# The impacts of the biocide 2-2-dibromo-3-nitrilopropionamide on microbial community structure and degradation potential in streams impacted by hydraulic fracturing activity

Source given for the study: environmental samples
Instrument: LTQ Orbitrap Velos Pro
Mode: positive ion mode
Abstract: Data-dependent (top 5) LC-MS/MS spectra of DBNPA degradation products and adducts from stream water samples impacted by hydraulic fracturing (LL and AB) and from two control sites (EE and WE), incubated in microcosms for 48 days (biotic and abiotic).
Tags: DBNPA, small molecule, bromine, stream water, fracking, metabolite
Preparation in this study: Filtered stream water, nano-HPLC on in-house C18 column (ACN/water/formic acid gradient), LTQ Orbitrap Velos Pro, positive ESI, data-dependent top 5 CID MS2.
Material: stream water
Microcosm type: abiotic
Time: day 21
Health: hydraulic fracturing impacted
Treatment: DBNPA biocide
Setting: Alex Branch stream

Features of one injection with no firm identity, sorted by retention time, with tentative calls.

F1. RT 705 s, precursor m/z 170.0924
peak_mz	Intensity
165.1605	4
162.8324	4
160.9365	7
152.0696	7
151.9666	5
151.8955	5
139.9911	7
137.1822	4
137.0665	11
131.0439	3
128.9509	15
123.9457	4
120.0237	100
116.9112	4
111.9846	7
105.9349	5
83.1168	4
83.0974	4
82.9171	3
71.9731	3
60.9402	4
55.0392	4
Ion formula probably C7H12N3O2+. Some main peaks are unassigned, so the spectrum may be mixed.

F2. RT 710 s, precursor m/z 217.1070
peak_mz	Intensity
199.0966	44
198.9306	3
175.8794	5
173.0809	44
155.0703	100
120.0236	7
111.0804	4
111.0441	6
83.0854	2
Ion formula probably C10H17O5+. The call may need more than this one scan. (p = 0.80).
Annotated peaks: 111.0441 = C6H7O2+; 111.0804 = C7H11O+; 155.0703 = C8H11O3+ (C2H6O2 lost); 173.0809 = C8H13O4+ (C2H4O lost); 199.0966 = C10H15O4+ (H2O lost)
Candidates, with the chance of each: bis(2-hydroxyethyl) hexanedioate, O=C(CCCCC(=O)OCCO)OCCO as [M+H-H2O]+, p=0.10; Lactone G (AA-DEG), O=C1CCCCC(=O)OCCOCCO1 as [M+H]+, p=0.10; 6-[2-(2-hydroxyethoxy)ethoxy]-6-oxohexanoic acid, O=C(O)CCCCC(=O)OCCOCCO as [M+H-H2O]+, p=0.07; other, p=0.73

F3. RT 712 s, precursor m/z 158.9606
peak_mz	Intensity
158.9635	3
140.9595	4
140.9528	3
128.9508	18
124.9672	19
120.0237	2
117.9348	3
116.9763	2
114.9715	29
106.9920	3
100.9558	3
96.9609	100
Reads as inorganic or metal-containing ion. (p = 0.80)

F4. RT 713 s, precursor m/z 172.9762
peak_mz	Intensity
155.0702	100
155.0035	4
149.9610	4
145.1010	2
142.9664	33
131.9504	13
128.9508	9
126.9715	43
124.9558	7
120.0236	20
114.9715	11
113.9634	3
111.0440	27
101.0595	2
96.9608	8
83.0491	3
Probably not a sample metabolite as such: iron adduct ion, FeC4H7NO3+. (p = 0.94)

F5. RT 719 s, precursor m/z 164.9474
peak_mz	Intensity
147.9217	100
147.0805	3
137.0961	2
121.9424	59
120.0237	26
Reads as inorganic or metal-containing ion. (p = 0.80)

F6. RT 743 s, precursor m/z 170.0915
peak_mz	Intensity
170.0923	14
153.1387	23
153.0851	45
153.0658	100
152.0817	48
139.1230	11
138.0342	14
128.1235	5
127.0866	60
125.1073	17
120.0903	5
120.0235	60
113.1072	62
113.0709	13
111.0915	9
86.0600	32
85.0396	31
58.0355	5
Ion formula probably C7H12N3O2+. (p = 0.69).
Annotated peaks: 85.0396 = C3H5N2O+ (C4H7NO lost); 86.0600 = C4H8NO+ (C3H4N2O lost); 111.0915 = C6H11N2+ (CHNO2 lost); 113.0709 = C5H9N2O+ (C2H3NO lost); 127.0866 = C6H11N2O+ (HNCO lost); 152.0817 = C7H10N3O+ (H2O lost); 153.0658 = C7H9N2O2+ (NH3 lost); 170.0923 = C7H12N3O2+ precursor
Candidates for C7H11N3O2 [M+H]+, with the chance of each: 4-acetyl-4-amino-5-methyl-1,3-dihydropyrimidin-2-one, CC(=O)C1(N)NC(=O)NC=C1C, p=0.17; 3-ethyl-1-methyl-5-oxo-4H-pyrazole-4-carboxamide, CCC1=NN(C)C(=O)C1C(N)=O, p=0.09; other, p=0.74

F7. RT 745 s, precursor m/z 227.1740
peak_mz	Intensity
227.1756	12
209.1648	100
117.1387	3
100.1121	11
C12H23N2O2+; most likely C12H22N2O2 as [M+H]+. No structure assigned. (p = 0.80).
Annotated peaks: 100.1121 = C6H14N+; 209.1648 = C12H21N2O+ (H2O lost); 227.1756 = C12H23N2O2+ precursor
Candidates for C12H22N2O2 [M+H]+, with the chance of each: 1,8-diazacyclotetradecane-2,7-dione, O=C1CCCCC(=O)NCCCCCCN1, p=0.23; other, p=0.77

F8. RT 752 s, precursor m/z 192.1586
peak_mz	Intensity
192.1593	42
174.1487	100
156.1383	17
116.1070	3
Tentatively Triisopropanolamine, CC(O)CN(CC(C)O)CC(C)O or a related isomer (C9H21NO3, [M+H]+). Class: Organonitrogen compounds. (p = 0.61).
Annotated peaks: 156.1383 = C9H18NO+ (2 H2O lost); 174.1487 = C9H20NO2+ (H2O lost); 192.1593 = C9H22NO3+ precursor
Candidates for C9H21NO3 [M+H]+, with the chance of each: Triisopropanolamine, CC(O)CN(CC(C)O)CC(C)O, p=0.26; other, p=0.74

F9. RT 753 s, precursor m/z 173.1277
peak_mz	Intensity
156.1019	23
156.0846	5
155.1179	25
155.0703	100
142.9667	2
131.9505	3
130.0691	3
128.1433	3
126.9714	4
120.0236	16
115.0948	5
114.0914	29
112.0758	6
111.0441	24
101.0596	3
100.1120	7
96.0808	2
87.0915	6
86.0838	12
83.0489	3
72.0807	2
C8H17N2O2+; most likely C8H16N2O2 as [M+H]+. No structure assigned. Some main peaks are unassigned, so the spectrum may be mixed.

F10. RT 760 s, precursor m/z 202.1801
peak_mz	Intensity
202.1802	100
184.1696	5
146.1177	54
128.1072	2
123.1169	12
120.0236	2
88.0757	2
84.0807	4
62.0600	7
Tentatively 4-Hydroxy-1-(2-hydroxyethyl)-2,2,6,6-tetramethylpiperidine, CC1(C)CC(O)CC(C)(C)N1CCO or a related isomer (C11H23NO2, [M+H]+). (p = 0.58).
Annotated peaks: 62.0600 = C2H8NO+; 84.0807 = C5H10N+; 123.1169 = C9H15+ (C2H9NO2 lost); 128.1072 = C7H14NO+ (C4H10O lost); 146.1177 = C7H16NO2+ (C4H8 lost); 184.1696 = C11H22NO+ (H2O lost); 202.1802 = C11H24NO2+ precursor
Candidates for C11H23NO2 [M+H]+, with the chance of each: 4-Hydroxy-1-(2-hydroxyethyl)-2,2,6,6-tetramethylpiperidine, CC1(C)CC(O)CC(C)(C)N1CCO, p=0.36; 1-(1-hydroxyethyl)-2,2,6,6-tetramethylpiperidin-4-ol, CC(O)N1C(C)(C)CC(O)CC1(C)C, p=0.06; 1-(2-hydroxyethyl)-2,2,5,5-tetramethylpiperidin-4-ol, CC1(C)CN(CCO)C(C)(C)CC1O, p=0.05; other, p=0.53

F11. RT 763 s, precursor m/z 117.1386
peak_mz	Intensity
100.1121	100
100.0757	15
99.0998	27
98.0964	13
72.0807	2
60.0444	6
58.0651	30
C6H17N2+; most likely C6H16N2 as [M+H]+. No structure assigned. Class: Organonitrogen compounds. (p = 0.85).
Annotated peaks: 58.0651 = C3H8N+ (C3H9N lost); 100.1121 = C6H14N+ (NH3 lost)
Candidates for C6H16N2 [M+H]+, with the chance of each: 1,6-Hexanediamine, NCCCCCCN, p=0.08; n1-Methylpentane-1,5-diamine, CNCCCCCN, p=0.04; N'-propylpropane-1,3-diamine, CCCNCCCN, p=0.04; other, p=0.84

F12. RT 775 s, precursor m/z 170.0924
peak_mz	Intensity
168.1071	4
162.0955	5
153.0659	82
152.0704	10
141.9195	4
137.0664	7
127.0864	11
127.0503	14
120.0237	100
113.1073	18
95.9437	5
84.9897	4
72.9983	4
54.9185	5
C7H12N3O2+; most likely C7H11N3O2 as [M+H]+. No structure assigned. Some main peaks are unassigned, so the spectrum may be mixed.

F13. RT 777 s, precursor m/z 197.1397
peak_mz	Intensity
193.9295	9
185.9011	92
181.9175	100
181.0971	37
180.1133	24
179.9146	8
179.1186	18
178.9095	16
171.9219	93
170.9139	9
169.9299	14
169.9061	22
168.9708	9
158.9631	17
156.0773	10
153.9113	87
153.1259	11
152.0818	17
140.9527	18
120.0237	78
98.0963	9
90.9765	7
Losses from the precursor: NH3 to 180.1133, C2H7N to 152.0818. By mass alone: 98.0963 C6H12N+.

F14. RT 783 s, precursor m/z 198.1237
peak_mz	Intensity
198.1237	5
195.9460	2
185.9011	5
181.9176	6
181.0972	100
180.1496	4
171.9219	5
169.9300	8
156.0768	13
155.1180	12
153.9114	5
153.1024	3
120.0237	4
C9H16N3O2+; most likely C9H15N3O2 as [M+H]+. No structure assigned. (p = 0.76).
Annotated peaks: 155.1180 = C8H15N2O+ (HNCO lost); 156.0768 = C6H10N3O2+ (C3H6 lost); 181.0972 = C9H13N2O2+ (NH3 lost); 198.1237 = C9H16N3O2+ precursor

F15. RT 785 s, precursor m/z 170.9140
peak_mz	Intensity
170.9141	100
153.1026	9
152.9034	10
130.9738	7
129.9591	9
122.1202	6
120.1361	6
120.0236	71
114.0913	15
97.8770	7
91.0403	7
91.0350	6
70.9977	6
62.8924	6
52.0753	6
Reads as inorganic or metal-containing ion. A better scan would help confirm this. (p = 0.73)
